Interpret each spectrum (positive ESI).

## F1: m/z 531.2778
200.1397 100 C9H18N3O2+
86.0970 58 C5H12N+
72.0815 37 C4H10N+
118.0866 31 C5H12NO2+
228.1346 23 C10H18N3O3+
70.0659 22 C4H8N+
183.1133 17 C9H15N2O2+
201.1240 17 C9H17N2O3+
186.1240 17 C8H16N3O2+
155.1181 12 C8H15N2O+
102.0555 12 C4H8NO2+
211.1444 11 C11H19N2O2+
240.1347 11 C11H18N3O3+
87.0559 10 C3H7N2O+
186.0878 10 C7H12N3O3+
141.1025 10 C7H13N2O+
129.1026 10 C6H13N2O+
169.0611 9 C7H9N2O3+
214.1190 9 C9H16N3O3+
211.1085 9 C10H15N2O3+
183.1494 9 C10H19N2O+
286.1404 8 C12H20N3O5+
175.1080 7 C7H15N2O3+
187.0719 7 C7H11N2O4+
110.0718 7 C5H8N3+
301.1149 6 C11H17N4O6+
229.1185 6 C10H17N2O4+
88.0399 6 C3H6NO2+
298.1404 6 C13H20N3O5+
84.0450 5 C4H6NO+
243.1342 5 C11H19N2O4+
215.1395 5 C10H19N2O3+
357.1777 5 C15H25N4O6+
157.0975 4 C7H13N2O2+
Likely formula C22H38N6O9 ([M+H]+, ion C22H39N6O9+). This scan alone may not settle the call. (p = 0.83). Observed at 518 s.

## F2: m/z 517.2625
244.0929 100 C9H14N3O5+
87.0559 49 C3H7N2O+
173.0559 47 C6H9N2O4+
72.0815 39 C4H10N+
86.0970 36 C5H12N+
287.0997 25 C10H15N4O6+
157.0974 20 C7H13N2O2+
171.1130 16 C8H15N2O2+
143.1181 14 C7H15N2O+
129.1026 14 C6H13N2O+
186.1240 13 C8H16N3O2+
199.0717 13 C8H11N2O4+
323.1356 13
216.0982 12 C8H14N3O4+
116.0710 12 C5H10NO2+
201.1238 11 C9H17N2O3+
175.1080 10 C7H15N2O3+
341.1460 10 C14H21N4O6+
358.1725 10 C14H24N5O6+
110.0717 10 C5H8N3+
215.1393 10 C10H19N2O3+
228.1345 9 C10H18N3O3+
274.1767 8 C12H24N3O4+
118.0866 8 C5H12NO2+
102.0555 7 C4H8NO2+
84.0814 7 C5H10N+
187.1080 6 C8H15N2O3+
173.1287 6 C8H17N2O2+
156.0769 6 C6H10N3O2+
230.0780 6 C8H12N3O5+
229.1548 6 C11H21N2O3+
74.0608 6 C3H8NO+
127.0504 6 C5H7N2O2+
187.1444 6 C9H19N2O2+
269.0889 6
200.1395 6 C9H18N3O2+
Likely formula C21H36N6O9 ([M+H]+, ion C21H37N6O9+). (p = 0.79). Observed at 518 s.

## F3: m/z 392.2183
183.1492 100 C10H19N2O+
70.0658 78 C4H8N+
86.0970 22 C5H12N+
211.1443 19 C11H19N2O2+
295.1656 6 C15H23N2O4+ (C5H7NO lost)
116.0709 4 C5H10NO2+
72.0815 4 C4H10N+
Tentatively Pro-Leu-Tyr, CC(C)CC(NC(=O)C1CCCN1)C(=O)NC(Cc1ccc(O)cc1)C(=O)O or a related isomer (C20H29N3O5, [M+H]+). (p = 0.52). Observed at 518 s.
Structure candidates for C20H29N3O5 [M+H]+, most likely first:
Pro-Ile-Tyr, CCC(C)C(NC(=O)C1CCCN1)C(=O)NC(Cc1ccc(O)cc1)C(=O)O, p=0.25
Pro-Leu-Tyr, CC(C)CC(NC(=O)C1CCCN1)C(=O)NC(Cc1ccc(O)cc1)C(=O)O, p=0.06
something else, p=0.69

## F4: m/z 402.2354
186.1240 100 C8H16N3O2+
156.0770 57 C6H10N3O2+
86.0970 54 C5H12N+
129.1025 52 C6H13N2O+
72.0815 47 C4H10N+
159.0767 32 C6H11N2O3+
141.0661 32 C6H9N2O2+
157.0974 29 C7H13N2O2+
104.0533 29
229.1185 29 C10H17N2O4+
87.0559 28 C3H7N2O+
116.0710 26 C5H10NO2+
120.0811 24 C8H10N+
110.0717 24 C5H8N3+
70.0659 23 C4H8N+
214.1191 22 C9H16N3O3+
187.1081 21 C8H15N2O3+
212.0917 20
200.1398 18 C9H18N3O2+
102.0555 18 C4H8NO2+
169.0974 16 C8H13N2O2+
246.1451 15 C10H20N3O4+
84.0451 13 C4H6NO+
141.1025 13 C7H13N2O+
207.0530 13 C8H7N4O3+
187.0718 13 C7H11N2O4+
124.0396 11 C6H6NO2+
84.0815 11 C5H10N+
162.0551 11 C9H8NO2+
215.1031 10 C9H15N2O4+
132.1022 10 C6H14NO2+
173.1287 10 C8H17N2O2+
198.0765 9 C9H12NO4+
199.1810 9 C11H23N2O+
272.1246 9 C11H18N3O5+
255.1455 8 C11H19N4O3+
Likely formula C17H31N5O6 ([M+H]+, ion C17H32N5O6+). Likely class: Polypeptides. This scan alone may not settle the call. (p = 0.83). Observed at 518 s.

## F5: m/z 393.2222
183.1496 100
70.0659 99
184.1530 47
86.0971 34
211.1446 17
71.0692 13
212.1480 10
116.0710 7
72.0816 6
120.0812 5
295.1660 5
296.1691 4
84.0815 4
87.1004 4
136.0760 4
Tentatively Pro-Leu-Tyr, CC(C)CC(NC(=O)C1CCCN1)C(=O)NC(Cc1ccc(O)cc1)C(=O)O or a related isomer (C20H29N3O5, [M+H]+). What was isolated is the M+1 isotope of that ion. (p = 0.51). Observed at 519 s.

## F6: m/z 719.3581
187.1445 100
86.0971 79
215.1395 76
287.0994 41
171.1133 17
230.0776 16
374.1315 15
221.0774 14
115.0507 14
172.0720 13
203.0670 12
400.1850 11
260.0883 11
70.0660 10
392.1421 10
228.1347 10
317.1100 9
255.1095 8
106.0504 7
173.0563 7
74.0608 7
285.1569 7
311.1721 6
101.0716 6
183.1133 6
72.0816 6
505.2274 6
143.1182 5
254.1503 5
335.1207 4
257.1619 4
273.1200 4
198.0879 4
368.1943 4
By mass alone: 173.0563 C6H9N2O4+, 172.0720 C6H10N3O3+, 115.0507 C4H7N2O2+, 106.0504 C3H8NO3+, 101.0716 C4H9N2O+, 86.0971 C5H12N+, 74.0608 C3H8NO+, 72.0816 C4H10N+, 70.0660 C4H8N+. Possible markers: 86.0971 (leucine or isoleucine immonium). Observed at 519 s.

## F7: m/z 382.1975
173.1287 100 C8H17N2O2+
86.0970 19 C5H12N+
182.0815 12 C9H12NO3+
201.1238 10 C9H17N2O3+
136.0760 9 C8H10NO+
165.0549 7 C9H9O3+
70.0659 6 C4H8N+
87.0559 5 C3H7N2O+
Likely formula C18H27N3O6 ([M+H]+, ion C18H28N3O6+). Likely class: Polypeptides. (p = 1.00). Observed at 520 s.
Structure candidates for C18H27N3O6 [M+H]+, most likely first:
Ser-Leu-Tyr, CC(C)CC(NC(=O)C(N)CO)C(=O)NC(Cc1ccc(O)cc1)C(=O)O, p=0.30
Ser-Ile-Tyr, CCC(C)C(NC(=O)C(N)CO)C(=O)NC(Cc1ccc(O)cc1)C(=O)O, p=0.12
something else, p=0.58

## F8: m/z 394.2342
86.0970 100 C5H12N+
185.1649 95 C10H21N2O+
72.0815 35 C4H10N+
213.1599 15 C11H21N2O2+
182.0815 8 C9H12NO3+
136.0758 7 C8H10NO+
281.1499 5 C14H21N2O4+
70.0659 5 C4H8N+
Tentatively Leu-Val-Tyr, CC(C)CC(N)C(=O)NC(C(=O)NC(Cc1ccc(O)cc1)C(=O)O)C(C)C or a related isomer (C20H31N3O5, [M+H]+). Likely class: Polypeptides. (p = 0.52). Observed at 521 s.
Structure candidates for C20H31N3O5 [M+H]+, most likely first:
Leu-Val-Tyr, CC(C)CC(N)C(=O)NC(C(=O)NC(Cc1ccc(O)cc1)C(=O)O)C(C)C, p=0.41
Ile-Val-Tyr, CCC(C)C(N)C(=O)NC(C(=O)NC(Cc1ccc(O)cc1)C(=O)O)C(C)C, p=0.12
something else, p=0.47

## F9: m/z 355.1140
221.0559 100 C10H9N2O4+
337.1036 36 C15H17N2O7+ (H2O lost)
86.0971 26 C5H12N+
81.0342 23 C5H5O+
120.0812 21 C8H10N+
159.0768 20 C6H11N2O3+
70.0660 18 C4H8N+
99.0447 16 C5H7O2+
136.0621 13
84.0815 13 C5H10N+
162.0413 13 C5H8NO5+
69.0343 12 C4H5O+
71.0500 9 C4H7O+
110.0718 9
147.1131 8
116.0710 8 C5H10NO2+
194.1028 8
72.0816 7 C4H10N+
129.1026 7 C6H13N2O+
130.0866 7 C6H12NO2+
88.0399 6 C3H6NO2+
156.0770 6
74.0608 6 C3H8NO+
319.0934 5 C15H15N2O6+ (2 H2O lost)
141.0661 5 C6H9N2O2+
117.0550 5 C5H9O3+
262.1191 5
132.0659 5 C5H10NO3+
Likely formula C15H18N2O8 ([M+H]+, ion C15H19N2O8+). This scan alone may not settle the call. (p = 0.90). Observed at 522 s.

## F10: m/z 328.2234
215.1391 100 C10H19N2O3+
70.0659 66 C4H8N+
86.0970 20 C5H12N+
183.1495 13 C10H19N2O+
211.1447 6 C11H19N2O2+
Tentatively CCC(C)C(NC(=O)C1CCCN1C(=O)C(N)C(C)C)C(=O)O or a related isomer (C16H29N3O4, [M+H]+). (p = 0.52). Observed at 522 s.
Structure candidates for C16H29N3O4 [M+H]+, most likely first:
Ile-Pro-Val, CCC(C)C(N)C(=O)N1CCCC1C(=O)NC(C(=O)O)C(C)C, p=0.28
Leu-Pro-Val, CC(C)CC(N)C(=O)N1CCCC1C(=O)NC(C(=O)O)C(C)C, p=0.10
CCC(C)C(NC(=O)C1CCCN1C(=O)C(N)C(C)C)C(=O)O, p=0.03
something else, p=0.59

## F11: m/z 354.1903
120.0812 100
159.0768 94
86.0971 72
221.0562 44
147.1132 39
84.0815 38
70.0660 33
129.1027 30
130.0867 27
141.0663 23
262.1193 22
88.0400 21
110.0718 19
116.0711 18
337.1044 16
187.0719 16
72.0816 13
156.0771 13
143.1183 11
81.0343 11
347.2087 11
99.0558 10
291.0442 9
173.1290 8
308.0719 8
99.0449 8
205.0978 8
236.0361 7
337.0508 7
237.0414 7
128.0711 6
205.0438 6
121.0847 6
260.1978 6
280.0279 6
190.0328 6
By mass alone: 159.0768 C6H11N2O3+, 156.0771 C6H10N3O2+, 147.1132 C6H15N2O2+, 141.0663 C6H9N2O2+, 120.0812 C8H10N+, 116.0711 C5H10NO2+, 99.0558 C4H7N2O+, 99.0449 C5H7O2+, 88.0400 C3H6NO2+, 86.0971 C5H12N+, 84.0815 C5H10N+, 81.0343 C5H5O+, 72.0816 C4H10N+, 70.0660 C4H8N+. Possible markers: 120.0812 (phenylalanine immonium), 86.0971 (leucine or isoleucine immonium), 84.0815 (lysine or pipecolate immonium). Observed at 522 s.

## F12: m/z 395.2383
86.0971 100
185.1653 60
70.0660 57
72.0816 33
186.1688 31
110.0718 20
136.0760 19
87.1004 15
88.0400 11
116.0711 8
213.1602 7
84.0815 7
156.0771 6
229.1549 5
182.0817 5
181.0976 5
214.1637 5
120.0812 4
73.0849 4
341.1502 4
Tentatively Leu-Val-Tyr, CC(C)CC(N)C(=O)NC(C(=O)NC(Cc1ccc(O)cc1)C(=O)O)C(C)C or a related isomer (C20H31N3O5, [M+H]+). Likely class: Polypeptides. What was isolated is the M+1 isotope of that ion. (p = 0.52). Observed at 523 s.

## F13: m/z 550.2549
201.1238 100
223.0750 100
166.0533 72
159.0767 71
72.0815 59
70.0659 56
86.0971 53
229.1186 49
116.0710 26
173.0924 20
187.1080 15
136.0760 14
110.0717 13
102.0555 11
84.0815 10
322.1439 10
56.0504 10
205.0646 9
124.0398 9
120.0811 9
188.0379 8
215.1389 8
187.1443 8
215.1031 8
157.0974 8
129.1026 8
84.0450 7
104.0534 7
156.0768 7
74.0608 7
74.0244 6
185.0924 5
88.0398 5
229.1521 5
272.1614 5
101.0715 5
By mass alone: 173.0924 C7H13N2O3+, 159.0767 C6H11N2O3+, 156.0768 C6H10N3O2+, 120.0811 C8H10N+, 116.0710 C5H10NO2+, 110.0717 C5H8N3+, 102.0555 C4H8NO2+, 101.0715 C4H9N2O+, 88.0398 C3H6NO2+, 86.0971 C5H12N+, 84.0815 C5H10N+, 84.0450 C4H6NO+, 74.0608 C3H8NO+, 74.0244 C2H4NO2+, 72.0815 C4H10N+, 70.0659 C4H8N+, 56.0504 C3H6N+. Possible markers: 86.0971 (leucine or isoleucine immonium), 70.0659 (proline immonium). Observed at 523 s.

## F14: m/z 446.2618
86.0971 100 C5H12N+
70.0659 24 C4H8N+
110.0717 23 C5H8N3+
215.1394 21 C10H19N2O3+
72.0816 20 C4H10N+
173.1288 17 C8H17N2O2+
186.0878 14 C7H12N3O3+
201.1239 12 C9H17N2O3+
200.1399 11 C9H18N3O2+
187.1445 11 C9H19N2O2+
199.1810 11 C11H23N2O+
157.1338 10 C8H17N2O+
116.0711 10 C5H10NO2+
129.1026 10 C6H13N2O+
167.0932 9 C7H11N4O+
141.0661 9 C6H9N2O2+
229.1173 8
74.0608 8 C3H8NO+
379.2097 8
351.2147 8 C15H31N2O7+ (C4H5N3 lost)
227.1758 7 C12H23N2O2+
84.0815 7 C5H10N+
219.1343 7 C9H19N2O4+
195.0883 6 C8H11N4O2+
87.0559 6 C3H7N2O+
120.0811 6 C8H10N+
228.1347 6 C10H18N3O3+
87.1003 6
308.1725 5 C13H26NO7+
101.0715 5 C4H9N2O+
215.1054 4
246.1453 4 C10H20N3O4+
132.1022 4 C6H14NO2+
Likely formula C19H35N5O7 ([M+H]+, ion C19H36N5O7+). This scan alone may not settle the call. (p = 0.77). Observed at 523 s.

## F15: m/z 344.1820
116.0710 100 C5H10NO2+
201.1238 53 C9H17N2O3+
86.0971 22 C5H12N+
70.0659 19 C4H8N+
72.0816 7 C4H10N+
84.0815 5 C5H10N+
Tentatively Asp-Ile-Pro, CCC(C)C(NC(=O)C(N)CC(=O)O)C(=O)N1CCCC1C(=O)O or a related isomer (C15H25N3O6, [M+H]+). Likely class: Carboxylic acids and derivatives. (p = 0.58). Observed at 524 s.
Structure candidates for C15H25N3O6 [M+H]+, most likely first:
Asp-Ile-Pro, CCC(C)C(NC(=O)C(N)CC(=O)O)C(=O)N1CCCC1C(=O)O, p=0.58
Asp-Leu-Pro, CC(C)CC(NC(=O)C(N)CC(=O)O)C(=O)N1CCCC1C(=O)O, p=0.05
something else, p=0.37

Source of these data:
Organism or sample type: Mus musculus
MS platform: Q-Exactive
Study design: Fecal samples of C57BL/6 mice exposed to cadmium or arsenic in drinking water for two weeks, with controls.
Time: 2 weeks exposure
Strain: C57BL/6
Material: feces
Medium: drinking water
Method: nanoLC Q-Exactive positive DDA
Dataset: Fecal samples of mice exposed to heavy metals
